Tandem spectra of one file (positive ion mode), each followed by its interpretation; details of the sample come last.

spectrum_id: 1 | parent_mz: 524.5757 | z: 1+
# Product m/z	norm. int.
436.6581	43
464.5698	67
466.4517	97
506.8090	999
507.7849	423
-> Best ion formula, uncertain: C35H74NO+. Eluted at 4533 s.

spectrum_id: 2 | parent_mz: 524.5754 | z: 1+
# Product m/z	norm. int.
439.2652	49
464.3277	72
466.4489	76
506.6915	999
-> Best ion formula, uncertain: C35H74NO+. Eluted at 4668 s.

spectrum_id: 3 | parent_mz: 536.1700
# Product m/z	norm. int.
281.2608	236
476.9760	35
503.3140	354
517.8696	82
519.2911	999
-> Reads as siloxane background ion. This scan alone may not settle the call. Eluted at 4690 s.

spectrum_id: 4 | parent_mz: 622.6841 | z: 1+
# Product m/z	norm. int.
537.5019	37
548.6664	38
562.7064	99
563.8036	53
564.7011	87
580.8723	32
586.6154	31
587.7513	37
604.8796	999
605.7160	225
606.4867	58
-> Reads as inorganic or metal-containing ion. Eluted at 4697 s.

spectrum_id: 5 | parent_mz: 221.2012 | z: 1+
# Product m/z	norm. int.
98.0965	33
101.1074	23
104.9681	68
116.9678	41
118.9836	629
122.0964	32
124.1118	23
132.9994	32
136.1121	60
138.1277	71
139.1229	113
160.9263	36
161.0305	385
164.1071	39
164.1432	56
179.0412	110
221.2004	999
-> Best ion formula, uncertain: C14H25N2+. This ion alone may not settle the call. Eluted at 4697 s.

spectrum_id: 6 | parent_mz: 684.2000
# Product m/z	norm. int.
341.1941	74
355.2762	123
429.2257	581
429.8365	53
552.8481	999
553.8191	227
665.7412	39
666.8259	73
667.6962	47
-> Reads as siloxane background ion. This scan alone may not settle the call. Eluted at 4711 s.

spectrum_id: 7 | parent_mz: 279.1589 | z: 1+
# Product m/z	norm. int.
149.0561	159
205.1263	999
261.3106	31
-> Best ion formula, uncertain: C16H23O4+. Much of the strong signal is not assigned to this ion. Eluted at 4714 s.

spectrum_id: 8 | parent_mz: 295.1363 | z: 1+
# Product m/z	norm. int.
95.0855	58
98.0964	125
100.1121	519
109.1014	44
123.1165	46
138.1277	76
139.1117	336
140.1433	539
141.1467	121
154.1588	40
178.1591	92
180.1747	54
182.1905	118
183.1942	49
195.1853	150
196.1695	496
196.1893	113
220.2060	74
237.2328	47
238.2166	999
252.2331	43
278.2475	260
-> Fragments with one fitting formula: 100.1121 C6H14N+, 98.0964 C6H12N+, 95.0855 C7H11+. Eluted at 4730 s.

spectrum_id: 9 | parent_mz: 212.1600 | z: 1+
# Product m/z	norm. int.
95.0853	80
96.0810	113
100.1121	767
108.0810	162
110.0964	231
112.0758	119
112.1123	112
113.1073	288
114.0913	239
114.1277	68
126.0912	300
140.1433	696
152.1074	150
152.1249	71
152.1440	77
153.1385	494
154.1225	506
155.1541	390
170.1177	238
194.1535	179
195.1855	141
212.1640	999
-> No annotation. Eluted at 4757 s.

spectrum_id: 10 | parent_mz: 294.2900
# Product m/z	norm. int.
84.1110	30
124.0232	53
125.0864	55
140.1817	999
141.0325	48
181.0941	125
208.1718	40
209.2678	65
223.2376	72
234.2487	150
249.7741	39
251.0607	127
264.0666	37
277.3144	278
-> Ion formula C18H36N3+; adduct and structure open. This scan alone may not settle the call. Much of the strong signal is not assigned to this ion. Eluted at 4786 s.

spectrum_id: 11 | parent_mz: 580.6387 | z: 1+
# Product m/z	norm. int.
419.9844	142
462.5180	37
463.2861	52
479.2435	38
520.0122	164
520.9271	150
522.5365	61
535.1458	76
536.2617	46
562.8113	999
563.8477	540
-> Reads as inorganic or metal-containing ion. Eluted at 4825 s.

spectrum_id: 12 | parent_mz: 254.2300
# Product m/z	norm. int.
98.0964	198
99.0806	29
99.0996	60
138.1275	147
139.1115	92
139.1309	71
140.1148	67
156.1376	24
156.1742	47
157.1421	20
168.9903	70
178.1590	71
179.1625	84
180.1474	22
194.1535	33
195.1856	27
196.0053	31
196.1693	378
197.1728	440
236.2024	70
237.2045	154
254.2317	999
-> Best ion formula, uncertain: C15H29N2O+. The selected precursor is its M+1 isotope peak. Eluted at 4973 s.

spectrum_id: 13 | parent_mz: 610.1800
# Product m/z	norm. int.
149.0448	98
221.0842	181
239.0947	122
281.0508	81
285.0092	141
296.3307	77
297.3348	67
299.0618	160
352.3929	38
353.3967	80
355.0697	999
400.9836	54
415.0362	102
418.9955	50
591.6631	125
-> Reads as siloxane background ion. Eluted at 5064 s.

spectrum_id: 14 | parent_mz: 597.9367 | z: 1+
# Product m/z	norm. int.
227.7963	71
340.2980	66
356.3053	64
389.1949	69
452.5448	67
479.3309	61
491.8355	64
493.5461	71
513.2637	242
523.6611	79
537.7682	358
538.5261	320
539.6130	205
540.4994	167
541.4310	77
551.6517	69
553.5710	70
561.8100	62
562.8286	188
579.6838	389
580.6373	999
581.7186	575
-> Reads as inorganic or metal-containing ion. Eluted at 5074 s.

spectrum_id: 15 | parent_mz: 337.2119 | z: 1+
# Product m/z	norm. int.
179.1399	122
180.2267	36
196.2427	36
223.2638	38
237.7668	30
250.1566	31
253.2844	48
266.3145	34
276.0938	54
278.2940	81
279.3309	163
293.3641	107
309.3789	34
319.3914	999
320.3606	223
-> Best ion formula, uncertain: C18H29N2O4+. Much of the strong signal is not assigned to this ion. Eluted at 5106 s.

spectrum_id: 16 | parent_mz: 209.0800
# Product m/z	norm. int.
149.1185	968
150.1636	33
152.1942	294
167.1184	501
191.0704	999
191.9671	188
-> Ion C11H13O4+, likely [M+H]+ of C11H12O4; structure open. Much of the strong signal is not assigned to this ion. Eluted at 5166 s.

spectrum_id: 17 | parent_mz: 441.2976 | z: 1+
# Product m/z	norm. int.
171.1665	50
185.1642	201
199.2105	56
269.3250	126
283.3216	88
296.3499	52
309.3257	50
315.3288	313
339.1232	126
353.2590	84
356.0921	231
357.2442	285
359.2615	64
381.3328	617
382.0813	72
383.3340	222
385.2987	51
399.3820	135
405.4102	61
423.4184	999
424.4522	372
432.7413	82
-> Best ion formula, uncertain: C26H42NaO4+. This ion alone may not settle the call. Much of the strong signal is not assigned to this ion. Eluted at 5298 s.

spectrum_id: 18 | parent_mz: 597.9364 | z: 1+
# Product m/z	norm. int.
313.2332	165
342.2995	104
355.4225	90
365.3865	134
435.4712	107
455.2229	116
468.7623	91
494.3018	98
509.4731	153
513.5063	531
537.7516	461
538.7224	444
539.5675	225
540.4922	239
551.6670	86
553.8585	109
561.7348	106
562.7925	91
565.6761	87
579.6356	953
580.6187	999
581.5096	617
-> Reads as inorganic or metal-containing ion. Eluted at 5311 s.

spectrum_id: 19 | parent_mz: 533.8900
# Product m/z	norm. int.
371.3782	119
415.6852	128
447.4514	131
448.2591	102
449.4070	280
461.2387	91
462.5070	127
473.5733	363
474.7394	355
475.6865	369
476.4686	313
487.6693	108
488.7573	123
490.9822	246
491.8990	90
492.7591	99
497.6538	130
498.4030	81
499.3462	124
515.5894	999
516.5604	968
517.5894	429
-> Reads as inorganic or metal-containing ion. Eluted at 5367 s.

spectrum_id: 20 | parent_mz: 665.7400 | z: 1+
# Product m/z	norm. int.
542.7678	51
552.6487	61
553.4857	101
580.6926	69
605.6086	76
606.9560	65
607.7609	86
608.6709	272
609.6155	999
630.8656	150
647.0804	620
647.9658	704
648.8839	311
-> Reads as inorganic or metal-containing ion. Eluted at 5383 s.

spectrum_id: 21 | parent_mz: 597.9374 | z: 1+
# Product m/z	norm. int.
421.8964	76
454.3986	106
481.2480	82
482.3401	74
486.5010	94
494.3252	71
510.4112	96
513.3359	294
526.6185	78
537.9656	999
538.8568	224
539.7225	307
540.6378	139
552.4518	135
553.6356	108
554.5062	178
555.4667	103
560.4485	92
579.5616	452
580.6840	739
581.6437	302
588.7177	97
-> Reads as inorganic or metal-containing ion. Eluted at 5402 s.

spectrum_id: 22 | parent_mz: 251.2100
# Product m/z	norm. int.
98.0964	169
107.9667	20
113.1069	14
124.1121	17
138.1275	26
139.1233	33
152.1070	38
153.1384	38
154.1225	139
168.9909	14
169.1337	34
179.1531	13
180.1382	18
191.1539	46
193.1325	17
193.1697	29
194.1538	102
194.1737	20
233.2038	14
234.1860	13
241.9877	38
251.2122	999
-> Candidate ion formulas, none certain: C15H27N2O+ (78% of fragment height). The first would be C15H26N2O as [M+H]+. Under C15H27N2O+: fragment formulas: 234.1860 C15H24NO+, 194.1538 C12H20NO+, 193.1697 C12H21N2+, 193.1325 C11H17N2O+, 191.1539 C12H19N2+, 180.1382 C11H18NO+, 169.1337 C9H17N2O+, 154.1225 C9H16NO+, 153.1384 C9H17N2+, 152.1070 C9H14NO+, 139.1233 C8H15N2+, 138.1275 C9H16N+, 124.1121 C8H14N+, 113.1069 C6H13N2+, 98.0964 C6H12N+. Eluted at 5403 s.

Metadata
Species: Homo sapiens
Acquired on: LTQ Orbitrap Velos
Run details: method: lipidomics LC-MS/MS positive mode, HSS T3 column, LTQ Orbitrap Velos; treatment: icMERS-CoV infection; time: 48 h; material: primary human airway epithelial cells
Data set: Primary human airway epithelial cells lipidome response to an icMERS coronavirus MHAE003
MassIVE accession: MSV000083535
